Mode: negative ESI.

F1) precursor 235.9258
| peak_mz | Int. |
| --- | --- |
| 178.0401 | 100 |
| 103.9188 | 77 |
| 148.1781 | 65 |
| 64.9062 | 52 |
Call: Reads as inorganic or metal-containing ion. This scan alone may not settle the call. It comes off at 180 s. Collision energy 21.5.

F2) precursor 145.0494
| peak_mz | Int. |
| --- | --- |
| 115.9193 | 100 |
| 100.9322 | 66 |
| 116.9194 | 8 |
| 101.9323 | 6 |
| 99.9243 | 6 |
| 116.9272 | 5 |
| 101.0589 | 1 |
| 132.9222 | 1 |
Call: Reads as inorganic or metal-containing ion. The spectrum may be mixed. It comes off at 180 s. Collision energy 21.5.

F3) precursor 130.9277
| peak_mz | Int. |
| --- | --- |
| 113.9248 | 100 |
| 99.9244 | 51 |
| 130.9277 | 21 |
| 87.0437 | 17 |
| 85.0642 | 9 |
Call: Reads as inorganic or metal-containing ion. It comes off at 178 s. Collision energy 21.5.

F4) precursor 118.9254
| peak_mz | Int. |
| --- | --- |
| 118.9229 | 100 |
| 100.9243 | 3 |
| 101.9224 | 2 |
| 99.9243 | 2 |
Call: Reads as inorganic or metal-containing ion. It comes off at 178 s. Collision energy 21.5.

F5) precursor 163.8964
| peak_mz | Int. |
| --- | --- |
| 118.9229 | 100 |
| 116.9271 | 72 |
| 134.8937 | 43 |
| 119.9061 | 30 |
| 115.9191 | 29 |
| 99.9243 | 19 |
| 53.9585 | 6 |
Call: Reads as inorganic or metal-containing ion. It comes off at 181 s. Collision energy 21.5.

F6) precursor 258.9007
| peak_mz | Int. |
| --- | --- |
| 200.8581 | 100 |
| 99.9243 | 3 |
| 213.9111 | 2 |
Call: Reads as inorganic or metal-containing ion. This scan alone may not settle the call. It comes off at 176 s. Collision energy 21.5.

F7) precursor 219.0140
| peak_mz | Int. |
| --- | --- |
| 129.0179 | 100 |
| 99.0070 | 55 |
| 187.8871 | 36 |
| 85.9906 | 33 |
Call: Reads as inorganic or metal-containing ion. This scan alone may not settle the call. It comes off at 175 s. Collision energy 21.5.

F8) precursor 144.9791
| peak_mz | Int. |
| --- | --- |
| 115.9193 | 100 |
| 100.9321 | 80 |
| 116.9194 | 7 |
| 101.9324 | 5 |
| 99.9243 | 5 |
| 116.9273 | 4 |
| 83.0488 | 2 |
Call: Reads as inorganic or metal-containing ion. The spectrum may be mixed. It comes off at 176 s. Collision energy 21.5.

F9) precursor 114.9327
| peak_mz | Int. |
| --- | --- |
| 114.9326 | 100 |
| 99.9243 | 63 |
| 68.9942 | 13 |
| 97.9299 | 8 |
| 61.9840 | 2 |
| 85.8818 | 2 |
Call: Reads as inorganic or metal-containing ion. This scan alone may not settle the call. It comes off at 177 s. Collision energy 21.5.

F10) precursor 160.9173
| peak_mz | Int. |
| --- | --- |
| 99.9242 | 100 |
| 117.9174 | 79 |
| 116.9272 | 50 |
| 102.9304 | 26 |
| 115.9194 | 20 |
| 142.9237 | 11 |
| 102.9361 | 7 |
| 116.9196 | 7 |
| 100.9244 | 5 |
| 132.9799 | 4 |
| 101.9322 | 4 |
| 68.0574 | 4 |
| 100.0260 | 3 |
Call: Reads as inorganic or metal-containing ion. The spectrum may be mixed. It comes off at 180 s. Collision energy 21.5.

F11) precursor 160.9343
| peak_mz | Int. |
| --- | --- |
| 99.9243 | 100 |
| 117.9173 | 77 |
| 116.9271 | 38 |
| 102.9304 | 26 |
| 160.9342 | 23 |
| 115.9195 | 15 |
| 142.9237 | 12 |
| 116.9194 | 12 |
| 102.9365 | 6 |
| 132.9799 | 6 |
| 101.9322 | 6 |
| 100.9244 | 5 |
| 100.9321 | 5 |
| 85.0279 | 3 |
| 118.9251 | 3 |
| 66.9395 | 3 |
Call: Reads as inorganic or metal-containing ion. The spectrum may be mixed. It comes off at 180 s. Collision energy 21.5.

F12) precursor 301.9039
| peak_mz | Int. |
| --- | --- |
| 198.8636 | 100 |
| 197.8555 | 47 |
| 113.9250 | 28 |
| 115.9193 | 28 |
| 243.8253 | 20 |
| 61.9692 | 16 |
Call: Reads as inorganic or metal-containing ion. It comes off at 179 s. Collision energy 21.5.

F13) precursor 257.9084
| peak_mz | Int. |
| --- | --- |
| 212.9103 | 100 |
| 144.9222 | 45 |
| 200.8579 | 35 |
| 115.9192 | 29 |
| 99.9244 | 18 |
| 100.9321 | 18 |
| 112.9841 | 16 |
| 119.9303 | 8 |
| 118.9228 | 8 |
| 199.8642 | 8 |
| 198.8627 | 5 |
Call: Reads as inorganic or metal-containing ion. It comes off at 177 s. Collision energy 21.5.

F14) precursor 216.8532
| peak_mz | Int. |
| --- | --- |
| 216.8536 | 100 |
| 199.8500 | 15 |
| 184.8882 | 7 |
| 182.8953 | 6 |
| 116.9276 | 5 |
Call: Reads as inorganic or metal-containing ion. It comes off at 175 s. Collision energy 21.5.

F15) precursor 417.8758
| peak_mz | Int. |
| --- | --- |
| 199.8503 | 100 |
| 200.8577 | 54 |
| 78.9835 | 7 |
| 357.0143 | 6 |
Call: Reads as inorganic or metal-containing ion. It comes off at 178 s. Collision energy 21.5.

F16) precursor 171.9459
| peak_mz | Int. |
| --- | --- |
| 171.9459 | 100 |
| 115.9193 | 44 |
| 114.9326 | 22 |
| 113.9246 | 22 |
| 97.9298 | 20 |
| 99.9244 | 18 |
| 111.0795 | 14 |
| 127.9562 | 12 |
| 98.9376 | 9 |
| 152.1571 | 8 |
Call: Reads as inorganic or metal-containing ion. It comes off at 179 s. Collision energy 21.5.

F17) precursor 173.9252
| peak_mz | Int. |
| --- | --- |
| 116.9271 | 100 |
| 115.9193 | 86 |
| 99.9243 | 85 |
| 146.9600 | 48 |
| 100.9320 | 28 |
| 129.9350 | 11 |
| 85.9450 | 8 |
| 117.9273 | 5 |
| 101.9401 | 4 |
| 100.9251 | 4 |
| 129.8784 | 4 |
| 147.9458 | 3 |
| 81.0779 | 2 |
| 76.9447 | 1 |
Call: Reads as inorganic or metal-containing ion. It comes off at 176 s. Collision energy 21.5.

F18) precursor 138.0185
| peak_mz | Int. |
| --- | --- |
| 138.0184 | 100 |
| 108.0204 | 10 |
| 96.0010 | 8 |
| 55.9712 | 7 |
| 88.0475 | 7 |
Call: Reads as inorganic or metal-containing ion. This scan alone may not settle the call. It comes off at 176 s. Collision energy 21.5.

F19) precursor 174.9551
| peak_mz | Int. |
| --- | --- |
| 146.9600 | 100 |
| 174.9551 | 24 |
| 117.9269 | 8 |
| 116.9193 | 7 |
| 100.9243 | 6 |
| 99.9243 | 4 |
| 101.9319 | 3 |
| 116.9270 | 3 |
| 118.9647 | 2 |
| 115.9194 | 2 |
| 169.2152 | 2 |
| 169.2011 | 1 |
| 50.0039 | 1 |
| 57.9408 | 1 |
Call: Reads as inorganic or metal-containing ion. It comes off at 179 s. Collision energy 21.5.

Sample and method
Sample origin: Solanum lycopersicum
MS platform: Thermo Q Exactive Plus Orbitrap
Sample metadata: extract: isopropanol/chloroform/methanol lipid extraction; treatment: control (no waterlogging); material: roots; method: C30 reversed phase, negative mode; strain: Moneymaker
Title: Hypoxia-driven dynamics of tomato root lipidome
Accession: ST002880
